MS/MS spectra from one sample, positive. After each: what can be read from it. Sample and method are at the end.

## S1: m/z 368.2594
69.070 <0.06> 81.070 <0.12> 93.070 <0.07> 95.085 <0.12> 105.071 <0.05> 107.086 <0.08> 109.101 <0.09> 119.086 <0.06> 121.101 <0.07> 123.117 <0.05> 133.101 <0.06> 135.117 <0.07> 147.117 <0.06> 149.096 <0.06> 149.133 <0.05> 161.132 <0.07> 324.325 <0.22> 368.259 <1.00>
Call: Low-mass fragments fit 161.132 C12H17+, 149.133 C11H17+, 147.117 C11H15+, 135.117 C10H15+, 133.101 C10H13+, 123.117 C9H15+, 121.101 C9H13+, 119.086 C9H11+, 109.101 C8H13+, 107.086 C8H11+, 105.071 C8H9+, 95.085 C7H11+, 93.070 C7H9+, 81.070 C6H9+, 69.070 C5H9+. Formula: undetermined. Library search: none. tR 320 s.

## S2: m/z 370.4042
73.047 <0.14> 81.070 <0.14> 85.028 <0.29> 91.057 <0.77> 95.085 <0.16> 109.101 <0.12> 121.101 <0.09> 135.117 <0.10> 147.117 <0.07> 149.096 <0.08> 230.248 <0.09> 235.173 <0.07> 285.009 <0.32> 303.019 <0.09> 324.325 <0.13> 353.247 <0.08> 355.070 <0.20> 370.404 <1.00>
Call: Low-mass fragments fit 147.117 C11H15+, 135.117 C10H15+, 121.101 C9H13+, 109.101 C8H13+, 95.085 C7H11+, 85.028 C4H5O2+, 81.070 C6H9+. Formula: undetermined. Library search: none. tR 324 s.

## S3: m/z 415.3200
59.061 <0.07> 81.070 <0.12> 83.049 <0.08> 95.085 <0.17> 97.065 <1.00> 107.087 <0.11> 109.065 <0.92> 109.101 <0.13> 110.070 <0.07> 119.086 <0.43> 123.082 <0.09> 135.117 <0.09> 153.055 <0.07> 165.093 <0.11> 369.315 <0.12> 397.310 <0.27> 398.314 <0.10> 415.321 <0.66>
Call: Tentatively Delta4-dafachronate, CC(CCCC(C)C1CCC2C3CCC4=CC(=O)CCC4(C)C3CCC12C)C(=O)O or a related isomer (C27H42O3, [M+H]+). Likely class: Steroids and steroid derivatives. (p = 0.51). tR 340 s.
Peak formulas, by exact mass: 81.070 = C6H9+; 83.049 = C5H7O+; 95.085 = C7H11+; 97.065 = C6H9O+; 107.087 = C8H11+; 109.065 = C7H9O+; 109.101 = C8H13+; 119.086 = C9H11+; 135.117 = C10H15+; 153.055 = C8H9O3+; 369.315 = C26H41O+; 397.310 = C27H41O2+; 415.321 = C27H43O3+ (precursor)
Chance of each structure for C27H42O3 [M+H]+: Delta4-dafachronate, CC(CCCC(C)C1CCC2C3CCC4=CC(=O)CCC4(C)C3CCC12C)C(=O)O, p=0.35; CC(C)CCCC(C(=O)O)C1CCC2C3CCC4=CC(=O)CCC4(C)C3CCC12C (in silico), p=0.05; none of these, p=0.60

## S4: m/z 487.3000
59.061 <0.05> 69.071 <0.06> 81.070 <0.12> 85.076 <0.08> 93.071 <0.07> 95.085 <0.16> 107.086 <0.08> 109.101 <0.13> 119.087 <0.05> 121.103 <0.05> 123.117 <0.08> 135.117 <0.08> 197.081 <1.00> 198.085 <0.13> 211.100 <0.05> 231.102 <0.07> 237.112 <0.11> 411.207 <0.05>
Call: Low-mass fragments fit 135.117 C10H15+, 123.117 C9H15+, 109.101 C8H13+, 107.086 C8H11+, 95.085 C7H11+, 93.071 C7H9+, 85.076 C4H9N2+, 81.070 C6H9+, 69.071 C5H9+, 59.061 C2H7N2+. Formula: undetermined. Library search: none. tR 340 s.

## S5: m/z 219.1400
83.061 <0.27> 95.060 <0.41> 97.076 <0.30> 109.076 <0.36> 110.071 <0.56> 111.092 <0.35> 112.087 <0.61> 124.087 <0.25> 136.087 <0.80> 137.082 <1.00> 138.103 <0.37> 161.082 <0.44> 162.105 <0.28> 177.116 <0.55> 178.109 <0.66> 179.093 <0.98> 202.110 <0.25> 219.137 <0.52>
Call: Possibly a dimer of the ion at 110.071. Formula: undetermined. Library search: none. tR 356 s.

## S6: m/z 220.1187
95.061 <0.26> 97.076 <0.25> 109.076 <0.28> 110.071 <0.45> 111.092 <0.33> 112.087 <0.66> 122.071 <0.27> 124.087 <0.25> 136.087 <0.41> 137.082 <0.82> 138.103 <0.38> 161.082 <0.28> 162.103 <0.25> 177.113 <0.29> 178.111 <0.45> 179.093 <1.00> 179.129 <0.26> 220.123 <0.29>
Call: Tentative composition C10H14N5O+. (p = 0.69). tR 409 s.
Peak formulas, by exact mass: 95.061 = C5H7N2+; 97.076 = C5H9N2+; 109.076 = C6H9N2+; 110.071 = C5H8N3+; 111.092 = C6H11N2+; 112.087 = C5H10N3+; 122.071 = C6H8N3+; 124.087 = C6H10N3+; 136.087 = C7H10N3+; 137.082 = C6H9N4+; 138.103 = C7H12N3+; 161.082 = C8H9N4+; 162.103 = C9H12N3+; 179.093 = C8H11N4O+

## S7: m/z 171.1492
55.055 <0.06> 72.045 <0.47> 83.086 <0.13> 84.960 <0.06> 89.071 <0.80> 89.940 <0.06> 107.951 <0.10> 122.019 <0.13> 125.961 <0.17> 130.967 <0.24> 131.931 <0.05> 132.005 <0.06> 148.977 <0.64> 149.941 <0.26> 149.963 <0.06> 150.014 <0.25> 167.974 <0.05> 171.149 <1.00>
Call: Tentative composition C9H19N2O+. A better scan would help confirm this. tR 540 s.

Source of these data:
Organism: Mus musculus
Instrument: Q Exactive
Study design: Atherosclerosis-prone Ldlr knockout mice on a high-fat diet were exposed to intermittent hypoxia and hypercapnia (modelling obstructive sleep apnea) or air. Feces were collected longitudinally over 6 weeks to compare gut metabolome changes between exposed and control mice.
Sample: material: feces; genotype: Ldlr knockout; health: healthy; medium: high-fat diet; time: age 15 weeks; treatment: air (control); method: RPLC positive mode Q Exactive
Dataset: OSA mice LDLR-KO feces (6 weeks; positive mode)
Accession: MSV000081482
